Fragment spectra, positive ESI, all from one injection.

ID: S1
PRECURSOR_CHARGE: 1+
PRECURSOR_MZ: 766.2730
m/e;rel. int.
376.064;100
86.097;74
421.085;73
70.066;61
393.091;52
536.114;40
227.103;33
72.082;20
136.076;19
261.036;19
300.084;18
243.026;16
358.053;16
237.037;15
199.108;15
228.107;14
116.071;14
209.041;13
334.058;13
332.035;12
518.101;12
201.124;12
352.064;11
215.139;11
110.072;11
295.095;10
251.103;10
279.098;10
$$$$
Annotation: Small ions: 116.071 C5H10NO2+, 110.072 C5H8N3+, 86.097 C5H12N+, 72.082 C4H10N+, 70.066 C4H8N+. Often a marker: 86.097 (leucine or isoleucine immonium), 70.066 (proline immonium); isomers are possible. Observed at 9.1 min.

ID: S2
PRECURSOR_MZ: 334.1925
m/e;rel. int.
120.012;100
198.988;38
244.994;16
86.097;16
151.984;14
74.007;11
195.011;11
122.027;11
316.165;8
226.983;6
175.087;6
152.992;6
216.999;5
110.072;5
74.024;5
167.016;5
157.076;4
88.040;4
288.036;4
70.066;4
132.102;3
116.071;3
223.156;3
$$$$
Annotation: Small ions: 110.072 C5H8N3+, 86.097 C5H12N+, 74.024 C2H4NO2+. Often a marker: 86.097 (leucine or isoleucine immonium); isomers are possible. Observed at 9.2 min.

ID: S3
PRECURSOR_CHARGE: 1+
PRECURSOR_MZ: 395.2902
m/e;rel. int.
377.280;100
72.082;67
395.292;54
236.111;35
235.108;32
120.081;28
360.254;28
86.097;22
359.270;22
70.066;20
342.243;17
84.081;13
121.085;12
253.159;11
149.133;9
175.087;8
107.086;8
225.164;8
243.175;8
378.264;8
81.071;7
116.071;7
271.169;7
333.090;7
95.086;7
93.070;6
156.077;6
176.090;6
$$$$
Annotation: Ion C22H39N2O4+, likely [M+H]+ of C22H38N2O4; structure open. Confidence 0.75. Observed at 9.6 min.
Annotated peaks: 70.066 = C4H8N+; 72.082 = C4H10N+; 81.071 = C6H9+; 84.081 = C5H10N+; 86.097 = C5H12N+; 93.070 = C7H9+; 95.086 = C7H11+; 107.086 = C8H11+; 116.071 = C5H10NO2+; 120.081 = C8H10N+; 149.133 = C11H17+; 175.087 = C10H11N2O+; 342.243 = C22H32NO2+ loss of 2 H2O + NH3; 359.270 = C22H35N2O2+ loss of 2 H2O; 360.254 = C22H34NO3+ loss of H2O + NH3; 377.280 = C22H37N2O3+ loss of H2O; 378.264 = C22H36NO4+ loss of NH3; 395.292 = C22H39N2O4+ (precursor)

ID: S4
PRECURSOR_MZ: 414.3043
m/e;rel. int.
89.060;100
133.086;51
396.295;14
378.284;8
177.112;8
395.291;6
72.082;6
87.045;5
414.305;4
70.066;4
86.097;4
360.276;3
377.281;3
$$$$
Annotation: Ion C19H44NO8+, likely [M+NH4]+ of C19H40O8; structure open. Likely class: Organooxygen compounds. Confidence 0.90. Observed at 9.6 min.
Chance of each structure for C19H40O8 [M+NH4]+: CCC(C)COCCOCCOCCOCCOCCOCCOCCO, p=15%; CCCCCOCCOCCOCCOCCOCCOCCOCCO, p=8%; CC(C)CCOCCOCCOCCOCCOCCOCCOCCO, p=5%; none of these, p=72%
Annotated peaks: 87.045 = C4H7O2+; 89.060 = C4H9O2+; 133.086 = C6H13O3+; 177.112 = C8H17O4+; 414.305 = C19H44NO8+ (precursor)

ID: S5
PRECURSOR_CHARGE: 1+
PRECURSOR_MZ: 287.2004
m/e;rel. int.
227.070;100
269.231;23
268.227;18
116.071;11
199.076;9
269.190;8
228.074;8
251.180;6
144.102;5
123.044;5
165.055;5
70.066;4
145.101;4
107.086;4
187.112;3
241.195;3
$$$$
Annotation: Ion formula probably C19H27O2+. Possibly formed in the source. Much of the strong signal is not assigned to this ion. Observed at 9.7 min.

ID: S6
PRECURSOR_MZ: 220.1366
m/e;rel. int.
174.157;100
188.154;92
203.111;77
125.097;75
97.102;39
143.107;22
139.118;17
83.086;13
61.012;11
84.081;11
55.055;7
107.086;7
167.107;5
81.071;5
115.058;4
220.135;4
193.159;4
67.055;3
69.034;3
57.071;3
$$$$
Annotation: Ion formula probably C10H22NO2S+. This scan alone may not settle the call. Confidence 0.81. Observed at 9.7 min.
Annotated peaks: 55.055 = C4H7+; 61.012 = C2H5S+; 81.071 = C6H9+; 83.086 = C6H11+; 84.081 = C5H10N+; 97.102 = C7H13+; 107.086 = C8H11+; 115.058 = C6H11S+; 125.097 = C8H13O+ loss of C2H9NOS; 143.107 = C8H15O2+ loss of C2H7NS; 203.111 = C10H19O2S+ loss of NH3; 220.135 = C10H22NO2S+ (precursor)

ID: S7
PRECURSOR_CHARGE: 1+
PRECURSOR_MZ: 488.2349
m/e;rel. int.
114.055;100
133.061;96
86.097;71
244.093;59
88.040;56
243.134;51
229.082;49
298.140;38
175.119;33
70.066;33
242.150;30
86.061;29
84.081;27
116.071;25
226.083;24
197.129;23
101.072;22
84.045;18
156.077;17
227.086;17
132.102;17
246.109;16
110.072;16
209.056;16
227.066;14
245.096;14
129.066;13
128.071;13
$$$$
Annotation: Ion C20H34N5O9+, likely [M+H]+ of C20H33N5O9; structure open. Likely class: Carboxylic acids and derivatives. Confidence 0.85. Observed at 9.7 min.
Annotated peaks: 70.066 = C4H8N+; 84.045 = C4H6NO+; 84.081 = C5H10N+; 86.061 = C4H8NO+; 86.097 = C5H12N+; 88.040 = C3H6NO2+; 101.072 = C4H9N2O+; 110.072 = C5H8N3+; 114.055 = C5H8NO2+; 116.071 = C5H10NO2+; 128.071 = C6H10NO2+; 129.066 = C5H9N2O2+; 132.102 = C6H14NO2+; 133.061 = C4H9N2O3+; 156.077 = C6H10N3O2+; 175.119 = C6H15N4O2+; 197.129 = C10H17N2O2+; 209.056 = C9H9N2O4+; 226.083 = C9H12N3O4+; 227.066 = C9H11N2O5+; 229.082 = C9H13N2O5+; 242.150 = C11H20N3O3+; 243.134 = C11H19N2O4+; 244.093 = C9H14N3O5+; 246.109 = C9H16N3O5+; 298.140 = C13H20N3O5+

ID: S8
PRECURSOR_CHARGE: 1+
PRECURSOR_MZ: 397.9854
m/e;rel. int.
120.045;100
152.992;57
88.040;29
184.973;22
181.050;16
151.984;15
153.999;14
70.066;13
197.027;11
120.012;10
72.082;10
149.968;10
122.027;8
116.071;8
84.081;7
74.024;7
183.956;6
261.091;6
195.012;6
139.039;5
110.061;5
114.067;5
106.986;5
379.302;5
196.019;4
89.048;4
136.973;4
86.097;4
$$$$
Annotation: Small ions: 116.071 C5H10NO2+, 114.067 C4H8N3O+, 110.061 C6H8NO+, 88.040 C3H6NO2+, 84.081 C5H10N+, 74.024 C2H4NO2+, 72.082 C4H10N+, 70.066 C4H8N+. Observed at 9.8 min.

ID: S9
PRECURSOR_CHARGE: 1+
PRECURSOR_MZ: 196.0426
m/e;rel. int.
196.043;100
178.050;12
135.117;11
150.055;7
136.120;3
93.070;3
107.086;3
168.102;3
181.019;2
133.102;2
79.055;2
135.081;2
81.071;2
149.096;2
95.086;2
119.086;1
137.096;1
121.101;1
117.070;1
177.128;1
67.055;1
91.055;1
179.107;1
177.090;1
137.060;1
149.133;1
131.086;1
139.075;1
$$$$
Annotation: Small ions: 117.070 C9H9+, 93.070 C7H9+, 91.055 C7H7+, 81.071 C6H9+, 79.055 C6H7+, 67.055 C5H7+. Observed at 10.3 min.

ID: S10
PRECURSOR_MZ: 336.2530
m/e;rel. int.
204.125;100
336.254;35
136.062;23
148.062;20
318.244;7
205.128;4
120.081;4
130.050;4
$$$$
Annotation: The ion is C20H34NO3+. This scan alone may not settle the call. Much of the strong signal is not assigned to this ion. Observed at 10.4 min.

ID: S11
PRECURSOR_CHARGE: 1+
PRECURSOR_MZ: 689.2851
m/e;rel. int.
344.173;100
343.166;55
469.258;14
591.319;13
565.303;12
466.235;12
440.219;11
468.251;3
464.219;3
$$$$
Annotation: Ion formula probably C40H38N6NaO4+. This ion alone may not settle the call. Confidence 0.64. Observed at 10.4 min.

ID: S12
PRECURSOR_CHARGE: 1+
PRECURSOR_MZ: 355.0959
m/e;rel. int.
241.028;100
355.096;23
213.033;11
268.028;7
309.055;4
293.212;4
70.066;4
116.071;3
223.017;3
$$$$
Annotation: Candidate ion formulas, none certain: C15H19N2O6S+ 0.63. Top candidate: [M+H]+ of C15H18N2O6S. Under C15H19N2O6S+: fragments: 268.028 C11H10NO5S+, 241.028 C9H9N2O4S+, 213.033 C8H9N2O3S+. Observed at 10.5 min.

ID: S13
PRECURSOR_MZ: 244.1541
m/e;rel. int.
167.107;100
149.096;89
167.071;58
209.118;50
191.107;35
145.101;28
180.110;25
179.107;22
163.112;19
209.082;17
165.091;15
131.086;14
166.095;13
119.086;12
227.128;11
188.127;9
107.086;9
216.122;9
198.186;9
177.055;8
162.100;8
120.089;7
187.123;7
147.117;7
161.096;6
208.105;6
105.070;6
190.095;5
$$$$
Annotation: [M+NH4]+ of C12H18O4; probably 12-hydroxyjasmonic acid, O=C(O)CC1CCC(=O)C1CC=CCCO or a near isomer. Confidence 0.71. Observed at 10.5 min.
Chance of each structure for C12H18O4 [M+NH4]+: 12-hydroxyjasmonic acid, O=C(O)CC1CCC(=O)C1CC=CCCO, p=35%; CC1=C(C)CC(CC(=O)O)C(CC(=O)O)C1, p=5%; 4'-hydroxyjasmonic acid, CC(O)C=CCC1C(=O)CCC1CC(=O)O, p=3%; none of these, p=57%
Annotated peaks: 105.070 = C8H9+; 107.086 = C8H11+; 119.086 = C9H11+; 131.086 = C10H11+; 145.101 = C11H13+ loss of CH9NO4; 147.117 = C11H15+ loss of CH7NO4; 149.096 = C10H13O+ loss of C2H9NO3; 161.096 = C11H13O+ loss of CH9NO3; 163.112 = C11H15O+ loss of CH7NO3; 165.091 = C10H13O2+ loss of C2H9NO2; 167.071 = C9H11O3+ loss of C3H11NO; 167.107 = C10H15O2+ loss of C2H7NO2; 179.107 = C11H15O2+ loss of CH7NO2; 191.107 = C12H15O2+ loss of 2 H2O + NH3; 209.118 = C12H17O3+ loss of H2O + NH3; 227.128 = C12H19O4+ loss of NH3

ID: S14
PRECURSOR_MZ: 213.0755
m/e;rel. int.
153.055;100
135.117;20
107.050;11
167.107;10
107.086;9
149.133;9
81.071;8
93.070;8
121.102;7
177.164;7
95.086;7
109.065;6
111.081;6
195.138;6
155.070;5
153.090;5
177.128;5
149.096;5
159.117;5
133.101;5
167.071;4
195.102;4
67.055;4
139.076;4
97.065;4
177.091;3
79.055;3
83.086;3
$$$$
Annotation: Ion C10H13O5+, likely [M+H]+ of C10H12O5; structure open. Confidence 0.89. Observed at 10.8 min.
Annotated peaks: 67.055 = C5H7+; 81.071 = C6H9+; 93.070 = C7H9+; 95.086 = C7H11+; 107.050 = C7H7O+; 107.086 = C8H11+; 109.065 = C7H9O+; 111.081 = C7H11O+; 153.055 = C8H9O3+ loss of C2H4O2; 155.070 = C8H11O3+ loss of C2H2O2; 167.071 = C9H11O3+ loss of CH2O2

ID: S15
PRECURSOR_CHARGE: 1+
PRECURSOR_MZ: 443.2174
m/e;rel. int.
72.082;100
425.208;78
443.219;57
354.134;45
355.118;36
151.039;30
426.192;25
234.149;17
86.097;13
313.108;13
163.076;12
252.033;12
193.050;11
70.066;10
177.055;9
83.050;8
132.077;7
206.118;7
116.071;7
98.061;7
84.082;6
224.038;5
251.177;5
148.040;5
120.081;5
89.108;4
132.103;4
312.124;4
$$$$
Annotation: Ion formula probably C24H31N2O6+. Confidence 0.76. Observed at 10.9 min.
Annotated peaks: 70.066 = C4H8N+; 72.082 = C4H10N+; 83.050 = C5H7O+; 84.082 = C5H10N+; 86.097 = C5H12N+; 89.108 = C4H13N2+; 98.061 = C5H8NO+; 116.071 = C5H10NO2+; 120.081 = C8H10N+; 132.103 = C6H14NO2+; 148.040 = C8H6NO2+; 151.039 = C8H7O3+; 163.076 = C10H11O2+; 177.055 = C10H9O3+; 193.050 = C10H9O4+; 206.118 = C12H16NO2+; 234.149 = C14H20NO2+; 251.177 = C14H23N2O2+; 313.108 = C18H17O5+; 354.134 = C20H20NO5+ loss of C4H11NO; 355.118 = C20H19O6+ loss of C4H12N2; 425.208 = C24H29N2O5+ loss of H2O; 426.192 = C24H28NO6+ loss of NH3; 443.219 = C24H31N2O6+ (precursor)

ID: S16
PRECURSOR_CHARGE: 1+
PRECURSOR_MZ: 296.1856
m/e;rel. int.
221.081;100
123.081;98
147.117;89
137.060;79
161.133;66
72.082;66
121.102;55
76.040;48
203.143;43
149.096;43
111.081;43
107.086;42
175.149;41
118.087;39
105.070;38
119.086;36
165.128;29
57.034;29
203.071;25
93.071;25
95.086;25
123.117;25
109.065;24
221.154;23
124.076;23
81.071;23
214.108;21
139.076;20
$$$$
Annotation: Ion C16H26NO4+, likely [M+H]+ of C16H25NO4; structure open. Confidence 0.72. Observed at 11.1 min.
Annotated peaks: 57.034 = C3H5O+; 72.082 = C4H10N+; 76.040 = C2H6NO2+; 81.071 = C6H9+; 93.071 = C7H9+; 95.086 = C7H11+; 105.070 = C8H9+; 107.086 = C8H11+; 109.065 = C7H9O+; 111.081 = C7H11O+; 118.087 = C5H12NO2+; 119.086 = C9H11+; 121.102 = C9H13+; 123.081 = C8H11O+; 123.117 = C9H15+; 124.076 = C7H10NO+; 137.060 = C8H9O2+; 139.076 = C8H11O2+; 147.117 = C11H15+; 149.096 = C10H13O+; 161.133 = C12H17+; 165.128 = C11H17O+; 175.149 = C13H19+; 203.143 = C14H19O+ loss of C2H7NO3; 214.108 = C10H16NO4+ loss of C6H10; 221.154 = C14H21O2+ loss of C2H5NO2

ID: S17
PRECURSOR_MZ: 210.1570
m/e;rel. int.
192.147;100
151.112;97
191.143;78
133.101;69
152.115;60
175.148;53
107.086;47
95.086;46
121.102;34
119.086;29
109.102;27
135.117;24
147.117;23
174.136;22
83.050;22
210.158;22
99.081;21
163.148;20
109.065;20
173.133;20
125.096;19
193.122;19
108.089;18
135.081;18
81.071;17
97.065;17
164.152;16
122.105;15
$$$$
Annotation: Ion C13H21O2+, likely [M+H]+ of C13H20O2; structure open. What was isolated is the M+1 isotope of that ion. Confidence 0.76. Observed at 11.6 min.

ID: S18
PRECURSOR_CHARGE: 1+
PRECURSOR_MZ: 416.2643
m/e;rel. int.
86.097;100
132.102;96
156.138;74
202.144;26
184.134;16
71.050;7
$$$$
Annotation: Ion formula probably C21H38NO7+. Confidence 0.51. Observed at 11.6 min.
Annotated peaks: 71.050 = C4H7O+; 86.097 = C5H12N+; 132.102 = C6H14NO2+; 156.138 = C9H18NO+; 184.134 = C10H18NO2+; 202.144 = C10H20NO3+

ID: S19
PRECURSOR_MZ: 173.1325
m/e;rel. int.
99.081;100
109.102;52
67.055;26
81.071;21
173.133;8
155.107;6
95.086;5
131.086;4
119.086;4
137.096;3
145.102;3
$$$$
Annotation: The ion is C13H17+. Much of the strong signal is not assigned to this ion. Observed at 12.0 min.

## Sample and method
Organism or sample type: Mus musculus
Instrument: Q-Exactive
Study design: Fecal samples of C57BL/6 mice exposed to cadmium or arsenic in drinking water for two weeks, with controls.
Strain: C57BL/6
Medium: drinking water
Method: nanoLC Q-Exactive positive DDA
Time: 2 weeks exposure
Material: feces
Data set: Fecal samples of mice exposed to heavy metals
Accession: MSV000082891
